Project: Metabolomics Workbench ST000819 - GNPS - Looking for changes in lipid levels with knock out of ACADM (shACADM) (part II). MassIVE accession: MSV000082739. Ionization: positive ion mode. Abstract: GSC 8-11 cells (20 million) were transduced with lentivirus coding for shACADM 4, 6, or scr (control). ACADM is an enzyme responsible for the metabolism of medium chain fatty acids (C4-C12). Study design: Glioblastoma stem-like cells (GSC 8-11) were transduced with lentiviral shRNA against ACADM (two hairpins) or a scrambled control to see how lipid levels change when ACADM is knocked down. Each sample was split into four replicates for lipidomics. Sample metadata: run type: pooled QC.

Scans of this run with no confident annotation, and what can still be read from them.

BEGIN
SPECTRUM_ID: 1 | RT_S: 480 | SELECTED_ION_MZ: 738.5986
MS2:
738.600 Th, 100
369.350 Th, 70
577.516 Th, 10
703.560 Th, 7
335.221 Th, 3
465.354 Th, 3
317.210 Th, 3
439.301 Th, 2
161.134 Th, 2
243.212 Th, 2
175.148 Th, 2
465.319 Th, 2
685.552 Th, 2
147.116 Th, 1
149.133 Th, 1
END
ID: [M+NH4]+ of C47H76O5; a weak lead is CCCCCC(O)C=CC1C(O)CC(=O)C1CC=CCCCC(=O)OC1CCC2(C)C(=CCC3C2CCC2(C)C(C(C)CCCC(C)C)CCC32)C1 or something close to it. Class: Steroids and steroid derivatives.
Peaks:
- 335.221: C20H31O4+
- 369.350: C27H45+
- 577.516: C37H69O4+
- 738.600: C47H80NO5+ precursor
Candidates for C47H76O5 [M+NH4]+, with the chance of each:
- CCCCCC(O)C=CC1C(O)CC(=O)C1CC=CCCCC(=O)OC1CCC2(C)C(=CCC3C2CCC2(C)C(C(C)CCCC(C)C)CCC32)C1 0.30
- none of these 0.70

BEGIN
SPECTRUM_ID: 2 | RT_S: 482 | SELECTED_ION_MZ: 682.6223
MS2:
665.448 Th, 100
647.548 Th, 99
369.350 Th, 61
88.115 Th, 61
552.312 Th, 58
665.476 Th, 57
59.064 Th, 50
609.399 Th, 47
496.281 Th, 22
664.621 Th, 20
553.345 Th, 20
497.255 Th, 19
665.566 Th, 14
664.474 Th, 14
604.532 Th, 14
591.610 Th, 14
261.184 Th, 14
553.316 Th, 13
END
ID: No formula scored well. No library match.

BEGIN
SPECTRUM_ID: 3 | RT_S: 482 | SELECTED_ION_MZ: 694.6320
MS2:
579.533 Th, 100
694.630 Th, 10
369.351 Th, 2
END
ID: Tentative composition C43H84NO5+.
Peaks:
- 579.533: C37H71O4+
- 694.630: C43H84NO5+ precursor

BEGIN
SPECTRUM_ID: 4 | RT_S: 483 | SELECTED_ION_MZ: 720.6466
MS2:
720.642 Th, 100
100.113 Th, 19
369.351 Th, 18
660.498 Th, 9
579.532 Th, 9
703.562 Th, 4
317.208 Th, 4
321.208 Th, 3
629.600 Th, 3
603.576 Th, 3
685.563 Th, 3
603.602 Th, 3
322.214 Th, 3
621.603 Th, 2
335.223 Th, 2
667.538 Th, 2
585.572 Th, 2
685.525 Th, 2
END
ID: Low-mass fragments fit 100.113 C6H14N+. No formula scored well. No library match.

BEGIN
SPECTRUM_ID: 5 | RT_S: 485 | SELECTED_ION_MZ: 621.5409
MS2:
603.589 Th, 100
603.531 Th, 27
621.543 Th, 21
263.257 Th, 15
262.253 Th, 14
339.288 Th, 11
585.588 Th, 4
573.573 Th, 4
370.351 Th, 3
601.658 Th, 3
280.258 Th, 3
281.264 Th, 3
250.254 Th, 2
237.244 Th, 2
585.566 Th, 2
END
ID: Tentative composition C39H73O5+. Some main peaks are unassigned, so the spectrum may be mixed.

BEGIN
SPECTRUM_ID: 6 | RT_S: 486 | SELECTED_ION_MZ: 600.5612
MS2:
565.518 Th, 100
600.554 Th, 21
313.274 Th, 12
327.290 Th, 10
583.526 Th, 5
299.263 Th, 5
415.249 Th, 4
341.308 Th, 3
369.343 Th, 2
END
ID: Tentative composition C38H75NNaO2+. This ion alone may not settle the call.

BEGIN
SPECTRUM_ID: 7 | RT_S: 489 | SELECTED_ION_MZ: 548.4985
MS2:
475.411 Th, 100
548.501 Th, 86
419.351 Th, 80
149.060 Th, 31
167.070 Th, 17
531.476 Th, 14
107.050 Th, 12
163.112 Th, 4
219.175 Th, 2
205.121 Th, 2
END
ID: [M+NH4]+ of C35H62O3; probably Irganox 1076, CCCCCCCCCCCCCCCCCCOC(=O)CCc1cc(C(C)(C)C)c(O)c(C(C)(C)C)c1 or a near isomer. Class: Fatty Acyls.
Peaks:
- 107.050: C7H7O+
- 149.060: C9H9O2+
- 163.112: C11H15O+
- 167.070: C9H11O3+
- 419.351: C27H47O3+
- 475.411: C31H55O3+
- 531.476: C35H63O3+
- 548.501: C35H66NO3+ precursor
Candidates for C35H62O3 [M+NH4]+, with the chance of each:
- Irganox 1076, CCCCCCCCCCCCCCCCCCOC(=O)CCc1cc(C(C)(C)C)c(O)c(C(C)(C)C)c1 0.39
- octadecyl 3-(2,3-ditert-butyl-4-hydroxyphenyl)propanoate, CCCCCCCCCCCCCCCCCCOC(=O)CCc1ccc(O)c(C(C)(C)C)c1C(C)(C)C 0.03
- none of these 0.58

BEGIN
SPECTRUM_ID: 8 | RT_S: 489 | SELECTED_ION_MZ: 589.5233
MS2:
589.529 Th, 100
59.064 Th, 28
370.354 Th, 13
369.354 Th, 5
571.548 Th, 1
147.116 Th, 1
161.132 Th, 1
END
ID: Tentative composition C37H69N2O3+. This ion alone may not settle the call.

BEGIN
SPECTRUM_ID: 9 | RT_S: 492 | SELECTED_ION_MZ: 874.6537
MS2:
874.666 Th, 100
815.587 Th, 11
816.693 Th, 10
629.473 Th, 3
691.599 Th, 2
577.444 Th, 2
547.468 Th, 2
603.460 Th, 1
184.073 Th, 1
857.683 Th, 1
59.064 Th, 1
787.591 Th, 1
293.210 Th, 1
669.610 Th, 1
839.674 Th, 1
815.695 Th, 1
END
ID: Tentative composition C50H94NNaO7P+.

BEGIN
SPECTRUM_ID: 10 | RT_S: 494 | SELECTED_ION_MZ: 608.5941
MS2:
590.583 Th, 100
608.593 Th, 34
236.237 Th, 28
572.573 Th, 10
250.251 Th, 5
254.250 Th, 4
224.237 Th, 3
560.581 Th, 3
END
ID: A weak lead: Cer 39:1;O2, C39H77NO3, [M+H]+.
Peaks:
- 236.237: C16H30N+
- 572.573: C39H74NO+
- 590.583: C39H76NO2+
- 608.593: C39H78NO3+ precursor

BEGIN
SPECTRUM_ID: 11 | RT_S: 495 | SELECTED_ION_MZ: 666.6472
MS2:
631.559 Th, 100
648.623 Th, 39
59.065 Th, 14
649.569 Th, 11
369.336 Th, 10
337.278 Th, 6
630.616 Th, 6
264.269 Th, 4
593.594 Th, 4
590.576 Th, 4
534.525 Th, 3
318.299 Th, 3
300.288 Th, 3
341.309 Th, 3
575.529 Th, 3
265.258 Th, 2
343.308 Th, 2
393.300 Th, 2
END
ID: Likely inorganic or metal-containing ion. This scan alone may not settle the call.

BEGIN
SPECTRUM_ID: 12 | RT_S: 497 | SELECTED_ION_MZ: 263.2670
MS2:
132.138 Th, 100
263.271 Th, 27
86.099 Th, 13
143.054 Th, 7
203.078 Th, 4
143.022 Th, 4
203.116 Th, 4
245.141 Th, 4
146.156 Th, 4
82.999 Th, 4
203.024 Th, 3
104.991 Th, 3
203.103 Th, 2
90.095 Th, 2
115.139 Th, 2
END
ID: Tentative composition C14H35N2O2+. This ion alone may not settle the call.
Peaks:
- 132.138: C7H18NO+
- 263.271: C14H35N2O2+ precursor

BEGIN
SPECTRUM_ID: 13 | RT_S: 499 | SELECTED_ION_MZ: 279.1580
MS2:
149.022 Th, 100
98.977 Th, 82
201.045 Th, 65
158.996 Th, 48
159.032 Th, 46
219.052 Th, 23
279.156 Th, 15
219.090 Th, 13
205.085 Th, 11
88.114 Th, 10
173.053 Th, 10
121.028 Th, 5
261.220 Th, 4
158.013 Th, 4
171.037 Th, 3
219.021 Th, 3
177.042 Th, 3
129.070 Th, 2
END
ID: Likely calcium adduct ion: CaC10H27N2O4+.

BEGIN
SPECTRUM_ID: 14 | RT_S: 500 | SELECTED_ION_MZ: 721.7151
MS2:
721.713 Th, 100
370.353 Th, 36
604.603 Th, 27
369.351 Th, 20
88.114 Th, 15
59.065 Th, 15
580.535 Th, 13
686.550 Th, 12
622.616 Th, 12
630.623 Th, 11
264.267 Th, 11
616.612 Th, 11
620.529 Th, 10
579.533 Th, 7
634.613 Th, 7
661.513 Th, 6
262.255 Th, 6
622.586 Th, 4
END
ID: Ranked ion formulas (unconfirmed): C46H93N2O3+ (score 0.27, explains 47%). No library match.

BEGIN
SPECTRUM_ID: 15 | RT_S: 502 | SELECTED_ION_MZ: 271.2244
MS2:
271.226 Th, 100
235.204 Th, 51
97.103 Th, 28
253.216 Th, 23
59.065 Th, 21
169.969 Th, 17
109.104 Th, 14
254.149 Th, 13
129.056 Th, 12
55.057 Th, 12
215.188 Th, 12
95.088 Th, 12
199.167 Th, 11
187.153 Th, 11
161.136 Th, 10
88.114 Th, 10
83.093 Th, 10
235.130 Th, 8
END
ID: Tentative composition C16H31O3+.

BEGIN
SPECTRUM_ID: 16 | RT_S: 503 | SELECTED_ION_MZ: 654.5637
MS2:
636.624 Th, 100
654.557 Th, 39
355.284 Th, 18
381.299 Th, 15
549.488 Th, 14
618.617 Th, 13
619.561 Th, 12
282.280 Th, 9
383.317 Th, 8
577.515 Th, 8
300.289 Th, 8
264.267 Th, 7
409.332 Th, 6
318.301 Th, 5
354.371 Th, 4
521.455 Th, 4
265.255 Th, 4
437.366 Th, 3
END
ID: Tentative composition C39H76NO6+.

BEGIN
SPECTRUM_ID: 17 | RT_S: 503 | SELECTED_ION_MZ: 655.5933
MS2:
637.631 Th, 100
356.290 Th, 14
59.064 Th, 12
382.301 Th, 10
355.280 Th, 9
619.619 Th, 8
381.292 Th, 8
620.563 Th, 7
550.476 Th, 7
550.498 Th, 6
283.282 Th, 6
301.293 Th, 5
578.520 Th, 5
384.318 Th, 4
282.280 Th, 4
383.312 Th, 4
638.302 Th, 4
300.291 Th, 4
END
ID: Composition C39H79N2O5+; not identified further. This ion alone may not settle the call.

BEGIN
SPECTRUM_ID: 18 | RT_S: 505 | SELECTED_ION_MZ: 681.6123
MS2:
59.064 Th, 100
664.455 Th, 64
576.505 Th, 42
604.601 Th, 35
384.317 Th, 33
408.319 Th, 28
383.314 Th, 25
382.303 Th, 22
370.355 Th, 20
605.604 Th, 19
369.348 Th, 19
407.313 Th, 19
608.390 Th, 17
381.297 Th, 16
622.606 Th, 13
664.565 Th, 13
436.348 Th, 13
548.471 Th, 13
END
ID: Tentative composition C41H81N2O5+. This ion alone may not settle the call.

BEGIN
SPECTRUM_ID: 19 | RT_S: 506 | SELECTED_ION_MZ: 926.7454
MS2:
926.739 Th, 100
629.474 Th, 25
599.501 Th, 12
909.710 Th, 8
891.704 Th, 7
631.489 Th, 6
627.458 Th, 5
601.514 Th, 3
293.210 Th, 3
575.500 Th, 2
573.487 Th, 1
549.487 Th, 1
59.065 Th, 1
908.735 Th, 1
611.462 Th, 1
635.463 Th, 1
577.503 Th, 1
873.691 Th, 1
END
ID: Tentative composition C57H100NO8+.
Peaks:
- 293.210: C18H29O3+
- 549.487: C35H65O4+
- 573.487: C37H65O4+
- 575.500: C37H67O4+
- 599.501: C39H67O4+
- 629.474: C39H65O6+
- 631.489: C39H67O6+
- 891.704: C57H95O7+
- 926.739: C57H100NO8+ precursor

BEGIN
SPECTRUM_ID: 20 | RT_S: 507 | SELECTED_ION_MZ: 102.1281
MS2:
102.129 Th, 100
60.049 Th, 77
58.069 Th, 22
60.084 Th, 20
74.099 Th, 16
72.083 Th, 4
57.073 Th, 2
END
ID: Tentative composition C6H16N+. Some main peaks are unassigned, so the spectrum may be mixed.

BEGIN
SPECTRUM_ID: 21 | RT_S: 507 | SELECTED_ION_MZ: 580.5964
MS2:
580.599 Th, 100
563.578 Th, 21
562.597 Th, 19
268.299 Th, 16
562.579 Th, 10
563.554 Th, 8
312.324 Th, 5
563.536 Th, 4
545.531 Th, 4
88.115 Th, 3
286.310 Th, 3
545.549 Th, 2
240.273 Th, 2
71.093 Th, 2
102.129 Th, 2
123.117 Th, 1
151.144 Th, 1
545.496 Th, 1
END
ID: Likely inorganic or metal-containing ion.

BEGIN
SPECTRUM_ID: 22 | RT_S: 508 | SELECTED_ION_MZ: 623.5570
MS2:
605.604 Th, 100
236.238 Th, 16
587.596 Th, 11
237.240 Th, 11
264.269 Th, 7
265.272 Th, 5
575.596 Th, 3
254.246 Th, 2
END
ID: Composition C39H75O5+; not identified further. Some main peaks are unassigned, so the spectrum may be mixed.

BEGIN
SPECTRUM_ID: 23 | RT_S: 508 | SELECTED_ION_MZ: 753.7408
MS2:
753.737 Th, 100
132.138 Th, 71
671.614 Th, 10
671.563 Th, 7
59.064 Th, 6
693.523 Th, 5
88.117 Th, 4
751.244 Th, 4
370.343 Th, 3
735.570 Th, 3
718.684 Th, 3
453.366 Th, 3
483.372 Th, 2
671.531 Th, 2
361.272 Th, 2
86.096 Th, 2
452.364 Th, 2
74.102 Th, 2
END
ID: Low-mass fragments fit 132.138 C7H18NO+. Ranked ion formulas (unconfirmed): C47H97N2O4+ (score 0.09, explains 34%). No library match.

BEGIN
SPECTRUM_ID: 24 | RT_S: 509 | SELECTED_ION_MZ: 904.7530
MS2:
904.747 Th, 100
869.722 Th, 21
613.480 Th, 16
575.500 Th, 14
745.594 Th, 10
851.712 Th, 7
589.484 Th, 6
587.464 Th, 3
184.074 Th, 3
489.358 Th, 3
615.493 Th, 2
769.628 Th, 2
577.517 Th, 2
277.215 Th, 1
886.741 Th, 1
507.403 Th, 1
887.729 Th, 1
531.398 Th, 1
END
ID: Neutral losses: H2O + NH3 to 869.722. No formula scored well. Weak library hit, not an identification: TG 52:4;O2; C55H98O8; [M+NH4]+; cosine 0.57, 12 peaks.

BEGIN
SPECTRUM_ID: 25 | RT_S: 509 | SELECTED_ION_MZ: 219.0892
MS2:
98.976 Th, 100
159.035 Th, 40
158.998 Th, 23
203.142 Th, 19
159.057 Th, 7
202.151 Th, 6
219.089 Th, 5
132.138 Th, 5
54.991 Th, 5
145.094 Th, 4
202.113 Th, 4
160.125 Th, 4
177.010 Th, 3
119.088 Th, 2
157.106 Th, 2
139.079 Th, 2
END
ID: Likely metal adduct ion.
